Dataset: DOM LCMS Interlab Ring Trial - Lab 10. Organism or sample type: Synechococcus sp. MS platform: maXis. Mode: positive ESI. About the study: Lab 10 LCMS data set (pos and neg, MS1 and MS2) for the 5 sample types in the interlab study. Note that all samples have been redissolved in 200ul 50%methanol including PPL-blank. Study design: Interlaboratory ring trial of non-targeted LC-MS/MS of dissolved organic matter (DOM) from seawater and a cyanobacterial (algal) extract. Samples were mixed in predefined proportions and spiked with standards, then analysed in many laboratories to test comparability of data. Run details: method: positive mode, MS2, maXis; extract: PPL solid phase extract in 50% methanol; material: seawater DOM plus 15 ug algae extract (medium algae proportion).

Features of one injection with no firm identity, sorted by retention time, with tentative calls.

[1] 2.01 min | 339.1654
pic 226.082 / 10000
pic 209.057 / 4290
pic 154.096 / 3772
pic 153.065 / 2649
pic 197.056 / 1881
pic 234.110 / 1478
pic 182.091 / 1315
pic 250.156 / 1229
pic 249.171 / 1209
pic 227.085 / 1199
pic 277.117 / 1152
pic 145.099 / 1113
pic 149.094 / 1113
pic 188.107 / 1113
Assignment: Small ions: 154.096 C7H12N3O+.

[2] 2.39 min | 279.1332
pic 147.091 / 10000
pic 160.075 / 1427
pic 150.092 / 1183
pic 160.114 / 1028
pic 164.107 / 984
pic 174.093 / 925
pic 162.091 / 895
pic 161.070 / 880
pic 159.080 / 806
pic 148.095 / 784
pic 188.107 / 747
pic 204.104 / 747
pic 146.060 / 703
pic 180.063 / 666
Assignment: Tentative composition C14H19N2O4+. (p = 0.56).
Peak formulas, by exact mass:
146.060: C9H8NO+
147.091: C9H11N2+
159.080: C11H11O+
160.075: C10H10NO+
161.070: C9H9N2O+
162.091: C10H12NO+
164.107: C10H14NO+
188.107: C12H14NO+ (loss of C2H5NO3)
Ranked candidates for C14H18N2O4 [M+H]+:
alpha-ribazole, Cc1cc2ncn(C3OC(CO)C(O)C3O)c2cc1C (0.47)
other (0.53)

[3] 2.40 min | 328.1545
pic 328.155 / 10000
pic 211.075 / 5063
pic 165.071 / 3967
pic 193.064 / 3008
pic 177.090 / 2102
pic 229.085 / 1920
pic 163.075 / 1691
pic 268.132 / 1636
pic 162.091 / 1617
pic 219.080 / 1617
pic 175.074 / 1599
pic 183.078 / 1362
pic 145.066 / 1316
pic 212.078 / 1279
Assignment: [M+H]+ of C19H21NO4; probably 6-Monoacetylmorphine, CC(=O)OC1C=CC2C3Cc4ccc(O)c5c4C2(CCN3C)C1O5 or a near isomer. (p = 0.78).
Peak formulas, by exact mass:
162.091: C10H12NO+
163.075: C10H11O2+
177.090: C11H13O2+
193.064: C14H9O+
211.075: C14H11O2+
219.080: C16H11O+
229.085: C14H13O3+ (loss of C5H9NO)
268.132: C17H18NO2+ (loss of C2H4O2)
328.155: C19H22NO4+ precursor
Ranked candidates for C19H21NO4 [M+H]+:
6-Monoacetylmorphine, CC(=O)OC1C=CC2C3Cc4ccc(O)c5c4C2(CCN3C)C1O5 (0.35)
3-Monoacetylmorphine, CC(=O)Oc1ccc2c3c1OC1C(O)C=CC4C(C2)N(C)CCC341 (0.24)
other (0.41)

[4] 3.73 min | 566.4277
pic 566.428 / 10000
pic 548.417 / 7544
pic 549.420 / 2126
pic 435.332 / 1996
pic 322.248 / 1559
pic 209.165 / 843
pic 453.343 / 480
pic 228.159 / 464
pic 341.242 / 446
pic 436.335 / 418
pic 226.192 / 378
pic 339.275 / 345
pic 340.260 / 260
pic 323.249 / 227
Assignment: C30H56N5O5+; most likely C30H55N5O5 as [M+H]+. No structure assigned. (p = 0.85).
Peak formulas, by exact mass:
209.165: C12H21N2O+
228.159: C12H22NO3+
322.248: C18H32N3O2+
339.275: C18H35N4O2+
341.242: C18H33N2O4+
435.332: C24H43N4O3+
548.417: C30H54N5O4+ (loss of H2O)
566.428: C30H56N5O5+ precursor
Ranked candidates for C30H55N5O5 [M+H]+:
O=C1CCCCCNC(=O)CCCCCNC(=O)CCCCCNC(=O)CCCCCNC(=O)CCCCCN1 (0.45)
other (0.55)

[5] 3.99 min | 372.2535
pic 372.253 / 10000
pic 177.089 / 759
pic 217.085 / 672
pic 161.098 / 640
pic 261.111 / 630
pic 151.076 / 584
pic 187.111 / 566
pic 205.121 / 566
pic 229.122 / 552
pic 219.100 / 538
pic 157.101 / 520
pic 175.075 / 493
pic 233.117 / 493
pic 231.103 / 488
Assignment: Tentative composition C23H34NO3+.

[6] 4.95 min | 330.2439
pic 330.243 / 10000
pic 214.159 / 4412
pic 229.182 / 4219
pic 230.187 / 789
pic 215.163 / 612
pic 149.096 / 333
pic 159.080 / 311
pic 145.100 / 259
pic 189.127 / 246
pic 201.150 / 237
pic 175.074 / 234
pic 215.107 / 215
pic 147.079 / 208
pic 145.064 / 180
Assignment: Tentative composition C21H32NO2+. This scan alone may not settle the call. (p = 0.73).
Peak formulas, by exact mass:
145.064: C10H9O+
145.100: C11H13+
147.079: C10H11O+
149.096: C10H13O+
159.080: C11H11O+
189.127: C13H17O+
214.159: C15H20N+
215.107: C14H15O2+
229.182: C16H23N+•
330.243: C21H32NO2+ precursor

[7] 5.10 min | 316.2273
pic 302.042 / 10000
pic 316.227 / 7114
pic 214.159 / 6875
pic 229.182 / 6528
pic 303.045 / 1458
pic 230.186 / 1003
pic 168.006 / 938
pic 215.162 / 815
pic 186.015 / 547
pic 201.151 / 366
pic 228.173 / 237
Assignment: Tentative composition C20H30NO2+. The call may need more than this one scan. (p = 0.55).
Peak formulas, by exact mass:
214.159: C15H20N+
229.182: C16H23N+•
316.227: C20H30NO2+ precursor

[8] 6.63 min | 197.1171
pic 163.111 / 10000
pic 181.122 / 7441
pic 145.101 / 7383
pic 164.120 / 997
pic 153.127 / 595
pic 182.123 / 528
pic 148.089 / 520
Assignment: Ion formula C11H17O3+; adduct and structure open.
